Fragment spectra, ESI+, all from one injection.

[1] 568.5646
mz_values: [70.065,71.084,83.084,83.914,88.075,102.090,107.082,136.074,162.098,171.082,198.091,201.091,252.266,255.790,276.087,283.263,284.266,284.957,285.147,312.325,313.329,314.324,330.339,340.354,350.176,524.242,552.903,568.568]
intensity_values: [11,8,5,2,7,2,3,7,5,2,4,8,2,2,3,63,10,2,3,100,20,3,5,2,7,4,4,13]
label: ["C4H8N+",null,null,null,null,null,null,null,null,null,null,null,null,null,null,"C18H35O2+",null,null,null,"C20H42NO+",null,null,null,null,null,null,null,"C36H74NO3+ (precursor)"]
Interpretation: Tentative composition C36H74NO3+. Observed at 16.5 min.

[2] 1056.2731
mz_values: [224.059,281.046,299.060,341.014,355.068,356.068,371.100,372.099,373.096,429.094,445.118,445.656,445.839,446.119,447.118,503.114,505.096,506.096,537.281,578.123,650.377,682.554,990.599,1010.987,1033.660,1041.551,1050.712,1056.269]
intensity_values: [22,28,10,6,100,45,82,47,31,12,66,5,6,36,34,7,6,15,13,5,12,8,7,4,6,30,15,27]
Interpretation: Reads as siloxane background ion. This scan alone may not settle the call. Observed at 16.5 min.

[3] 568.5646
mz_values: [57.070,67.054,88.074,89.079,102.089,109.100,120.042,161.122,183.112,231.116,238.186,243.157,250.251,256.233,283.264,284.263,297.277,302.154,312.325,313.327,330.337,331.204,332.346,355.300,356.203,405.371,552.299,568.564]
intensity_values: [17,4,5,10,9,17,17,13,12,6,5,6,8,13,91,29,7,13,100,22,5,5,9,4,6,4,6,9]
label: ["C4H9+","C5H7+",null,null,null,null,null,null,null,null,null,null,null,null,"C18H35O2+",null,"C19H37O2+",null,"C20H42NO+",null,"C20H44NO2+",null,null,null,null,null,null,"C36H74NO3+ (precursor)"]
Interpretation: Tentative composition C36H74NO3+. This scan alone may not settle the call. Observed at 16.5 min.

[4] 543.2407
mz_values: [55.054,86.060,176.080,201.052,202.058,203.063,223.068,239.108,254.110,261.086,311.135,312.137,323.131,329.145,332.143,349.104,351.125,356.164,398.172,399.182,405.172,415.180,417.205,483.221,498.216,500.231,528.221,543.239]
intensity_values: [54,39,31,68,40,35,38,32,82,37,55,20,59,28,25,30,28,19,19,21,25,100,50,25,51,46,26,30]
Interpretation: Mass differences fit C2H4O2 to 483.221. Fragments with one fitting formula: 86.060 C4H8NO+, 55.054 C4H7+. Formula: undetermined. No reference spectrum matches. Observed at 16.5 min.

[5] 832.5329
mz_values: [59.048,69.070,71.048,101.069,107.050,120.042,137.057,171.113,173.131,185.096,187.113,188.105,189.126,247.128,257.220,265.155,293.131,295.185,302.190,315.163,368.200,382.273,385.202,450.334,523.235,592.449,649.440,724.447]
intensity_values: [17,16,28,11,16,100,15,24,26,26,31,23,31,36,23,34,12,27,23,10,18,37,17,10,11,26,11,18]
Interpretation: Fragments with one fitting formula: 107.050 C7H7O+, 69.070 C5H9+. Formula: undetermined. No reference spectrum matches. Observed at 16.5 min.

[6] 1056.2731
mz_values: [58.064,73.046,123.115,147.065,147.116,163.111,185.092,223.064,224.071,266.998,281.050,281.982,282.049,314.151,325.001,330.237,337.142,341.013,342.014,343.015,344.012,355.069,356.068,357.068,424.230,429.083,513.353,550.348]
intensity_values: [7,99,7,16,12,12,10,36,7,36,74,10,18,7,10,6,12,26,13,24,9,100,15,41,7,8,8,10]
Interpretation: Fragments with one fitting formula: 147.116 C11H15+, 58.064 C3H8N+. Formula: undetermined. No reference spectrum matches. Observed at 16.5 min.

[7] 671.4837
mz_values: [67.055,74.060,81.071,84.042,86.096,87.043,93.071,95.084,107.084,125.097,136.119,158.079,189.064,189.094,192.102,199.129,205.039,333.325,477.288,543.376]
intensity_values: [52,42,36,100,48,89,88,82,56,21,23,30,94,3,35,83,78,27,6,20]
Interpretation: Fragments with one fitting formula: 125.097 C8H13O+, 87.043 C4H7O2+, 86.096 C5H12N+, 81.071 C6H9+, 74.060 C3H8NO+, 67.055 C5H7+. Possible markers: 86.096 (leucine or isoleucine immonium). Formula: undetermined. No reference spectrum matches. Observed at 16.5 min.

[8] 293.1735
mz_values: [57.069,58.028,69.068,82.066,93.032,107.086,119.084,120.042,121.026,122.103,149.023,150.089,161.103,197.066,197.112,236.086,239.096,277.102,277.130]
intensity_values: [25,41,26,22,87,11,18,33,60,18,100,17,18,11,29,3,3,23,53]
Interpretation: Likely formula C17H24O4 ([M+H]+, ion C17H25O4+). Much of the strong signal is not assigned to this ion. Observed at 16.5 min.

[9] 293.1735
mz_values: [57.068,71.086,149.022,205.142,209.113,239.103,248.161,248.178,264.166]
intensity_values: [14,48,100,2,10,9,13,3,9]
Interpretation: Ion formula C17H25O4+; adduct and structure open. This scan alone may not settle the call. Observed at 16.5 min.

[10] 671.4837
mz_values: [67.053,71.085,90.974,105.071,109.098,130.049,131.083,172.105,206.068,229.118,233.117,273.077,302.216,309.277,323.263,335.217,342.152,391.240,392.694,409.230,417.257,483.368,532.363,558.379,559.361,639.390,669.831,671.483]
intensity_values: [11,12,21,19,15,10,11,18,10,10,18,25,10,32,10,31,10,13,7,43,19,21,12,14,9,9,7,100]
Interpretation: Fragments with one fitting formula: 130.049 C5H8NO3+, 105.071 C8H9+, 71.085 C5H11+. Formula: undetermined. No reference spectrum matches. Observed at 16.5 min.

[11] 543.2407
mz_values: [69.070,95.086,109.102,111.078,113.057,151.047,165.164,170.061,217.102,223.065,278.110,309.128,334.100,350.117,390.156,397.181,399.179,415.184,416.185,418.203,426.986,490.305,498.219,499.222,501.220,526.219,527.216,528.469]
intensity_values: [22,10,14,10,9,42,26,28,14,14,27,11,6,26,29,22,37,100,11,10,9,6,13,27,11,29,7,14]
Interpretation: Mass differences fit CH3NO to 498.219, C6H10O4 to 397.181. Fragments with one fitting formula: 165.164 C12H21+, 109.102 C8H13+, 95.086 C7H11+, 69.070 C5H9+. Formula: undetermined. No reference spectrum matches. Observed at 16.5 min.

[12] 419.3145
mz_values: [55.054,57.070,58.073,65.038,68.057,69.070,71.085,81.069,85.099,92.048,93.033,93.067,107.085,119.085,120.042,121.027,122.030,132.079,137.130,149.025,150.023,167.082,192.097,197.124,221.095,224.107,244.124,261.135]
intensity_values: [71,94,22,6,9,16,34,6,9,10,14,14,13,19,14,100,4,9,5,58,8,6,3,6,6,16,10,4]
label: ["C4H7+","C4H9+",null,"C5H5+",null,"C5H9+","C5H11+","C6H9+",null,null,"C6H5O+",null,"C8H11+","C9H11+",null,null,null,null,null,null,null,null,null,null,null,null,null,null]
Interpretation: Likely formula C26H42O4 ([M+H]+, ion C26H43O4+). Likely class: Benzene and substituted derivatives. Observed at 16.5 min.
Chance of each structure for C26H42O4 [M+H]+: 0.06 Diisononyl phthalate, CC(C)CCCCCCOC(=O)c1ccccc1C(=O)OCCCCCCC(C)C; 0.05 Octyl decyl phthalate, CCCCCCCCCCOC(=O)c1ccccc1C(=O)OCCCCCCCC; 0.03 bis(2,3-dimethylheptan-2-yl) benzene-1,2-dicarboxylate, CCCCC(C)C(C)(C)OC(=O)c1ccccc1C(=O)OC(C)(C)C(C)CCCC; 0.03 Dinonyl phthalate, CCCCCCCCCOC(=O)c1ccccc1C(=O)OCCCCCCCCC; 0.83 something else

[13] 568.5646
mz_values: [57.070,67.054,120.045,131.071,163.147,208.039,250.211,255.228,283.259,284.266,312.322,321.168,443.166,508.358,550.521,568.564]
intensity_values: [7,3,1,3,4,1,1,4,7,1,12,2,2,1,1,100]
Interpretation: Tentative composition C36H74NO3+. This scan alone may not settle the call. Observed at 16.5 min.

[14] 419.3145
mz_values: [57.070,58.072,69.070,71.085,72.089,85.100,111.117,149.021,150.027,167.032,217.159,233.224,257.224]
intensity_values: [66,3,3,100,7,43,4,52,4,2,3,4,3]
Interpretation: Fragments with one fitting formula: 85.100 C6H13+, 71.085 C5H11+, 57.070 C4H9+. Formula: undetermined. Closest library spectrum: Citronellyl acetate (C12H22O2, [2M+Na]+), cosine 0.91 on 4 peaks; too weak to name it. Observed at 16.5 min.

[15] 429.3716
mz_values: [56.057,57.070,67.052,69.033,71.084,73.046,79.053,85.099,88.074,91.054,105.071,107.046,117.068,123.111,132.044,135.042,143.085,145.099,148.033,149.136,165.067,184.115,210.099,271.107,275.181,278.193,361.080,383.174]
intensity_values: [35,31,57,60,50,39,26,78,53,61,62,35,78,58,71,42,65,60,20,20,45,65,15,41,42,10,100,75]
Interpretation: Tentative composition C29H49O2+. This scan alone may not settle the call. Much of the strong signal is not assigned to this ion. Observed at 16.4 min.

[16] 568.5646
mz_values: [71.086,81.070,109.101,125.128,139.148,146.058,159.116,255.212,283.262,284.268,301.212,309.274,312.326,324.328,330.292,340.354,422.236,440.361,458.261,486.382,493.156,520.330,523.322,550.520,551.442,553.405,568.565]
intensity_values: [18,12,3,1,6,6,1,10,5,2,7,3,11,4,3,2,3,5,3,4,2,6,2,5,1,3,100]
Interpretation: Tentative composition C36H74NO3+. Observed at 16.5 min.

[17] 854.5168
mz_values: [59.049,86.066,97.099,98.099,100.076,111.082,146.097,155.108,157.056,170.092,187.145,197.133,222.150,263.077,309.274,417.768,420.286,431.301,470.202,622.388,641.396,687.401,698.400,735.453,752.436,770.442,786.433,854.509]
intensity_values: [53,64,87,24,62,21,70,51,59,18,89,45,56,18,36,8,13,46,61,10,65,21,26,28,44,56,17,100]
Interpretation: Fragments with one fitting formula: 170.092 C7H12N3O2+, 146.097 C10H12N+, 59.049 C3H7O+. Formula: undetermined. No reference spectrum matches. Observed at 16.5 min.

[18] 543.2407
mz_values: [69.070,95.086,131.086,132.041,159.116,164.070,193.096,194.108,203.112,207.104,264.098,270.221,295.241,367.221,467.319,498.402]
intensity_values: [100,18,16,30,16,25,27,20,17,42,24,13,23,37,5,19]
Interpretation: Fragments with one fitting formula: 159.116 C12H15+, 131.086 C10H11+, 95.086 C7H11+, 69.070 C5H9+. Formula: undetermined. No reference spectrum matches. Observed at 16.5 min.

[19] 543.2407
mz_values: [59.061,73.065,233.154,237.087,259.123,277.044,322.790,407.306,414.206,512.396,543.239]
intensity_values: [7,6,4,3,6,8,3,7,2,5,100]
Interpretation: Fragments with one fitting formula: 73.065 C4H9O+, 59.061 C2H7N2+. Formula: undetermined. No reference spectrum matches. Observed at 16.5 min.

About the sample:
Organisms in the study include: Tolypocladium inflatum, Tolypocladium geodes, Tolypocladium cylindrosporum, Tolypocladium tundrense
Acquired on: 6545 Q-TOF LC/MS
Preparation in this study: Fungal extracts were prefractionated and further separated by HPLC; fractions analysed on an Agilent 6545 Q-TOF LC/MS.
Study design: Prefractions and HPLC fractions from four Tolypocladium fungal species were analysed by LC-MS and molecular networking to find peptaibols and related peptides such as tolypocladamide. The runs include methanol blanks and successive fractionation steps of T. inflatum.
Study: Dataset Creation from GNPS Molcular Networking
Keywords: fungi, peptaibols, peptaibiotics, tolypocladamide
Accession: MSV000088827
